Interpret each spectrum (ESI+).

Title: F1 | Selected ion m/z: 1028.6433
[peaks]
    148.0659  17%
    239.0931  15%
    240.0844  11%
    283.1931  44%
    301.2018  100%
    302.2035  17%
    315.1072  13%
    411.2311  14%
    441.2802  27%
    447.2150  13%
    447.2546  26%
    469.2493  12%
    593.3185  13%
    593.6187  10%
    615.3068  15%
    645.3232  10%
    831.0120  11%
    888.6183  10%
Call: Tentative composition C50H94NO20+. This ion alone may not settle the call. (p = 0.65). Elutes at 5.8 min.
Annotated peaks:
  m/z 593.6187 C40H81O2+
  m/z 593.3185 C28H49O13+
  m/z 469.2493 C35H33O+
  m/z 447.2546 C29H35O4+
  m/z 447.2150 C28H31O5+
  m/z 441.2802 C31H37O2+
  m/z 411.2311 C29H31O2+
  m/z 315.1072 C14H19O8+
  m/z 301.2018 C16H29O5+
  m/z 239.0931 C12H15O5+

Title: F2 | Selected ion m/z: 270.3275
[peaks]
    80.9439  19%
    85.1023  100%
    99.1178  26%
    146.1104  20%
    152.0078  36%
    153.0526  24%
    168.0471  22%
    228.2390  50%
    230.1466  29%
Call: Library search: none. No confident formula. Elutes at 7.1 min.

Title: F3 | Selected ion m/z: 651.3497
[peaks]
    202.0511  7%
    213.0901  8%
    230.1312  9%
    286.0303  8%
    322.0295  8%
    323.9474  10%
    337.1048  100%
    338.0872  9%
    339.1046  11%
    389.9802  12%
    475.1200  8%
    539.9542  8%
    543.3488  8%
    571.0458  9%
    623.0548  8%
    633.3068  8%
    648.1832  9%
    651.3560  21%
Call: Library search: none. No confident formula. Elutes at 3.5 min.

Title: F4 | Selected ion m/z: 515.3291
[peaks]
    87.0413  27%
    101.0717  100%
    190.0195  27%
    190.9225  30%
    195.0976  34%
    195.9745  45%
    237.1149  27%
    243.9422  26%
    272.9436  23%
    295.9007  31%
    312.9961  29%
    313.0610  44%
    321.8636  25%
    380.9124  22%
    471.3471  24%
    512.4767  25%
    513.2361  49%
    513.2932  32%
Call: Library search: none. No confident formula. Fragments with one fitting formula: 101.0717 C4H9N2O+. Elutes at 9.5 min.

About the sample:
Source: Homo sapiens
MS platform: impact
Run details: material: feces; method: C18 reverse phase, ESI positive, Maxis Impact HD; time: day 24; extract: ethanol-water (9:1); clinical group: healthy
Project: Malawi Legume Study
Accession: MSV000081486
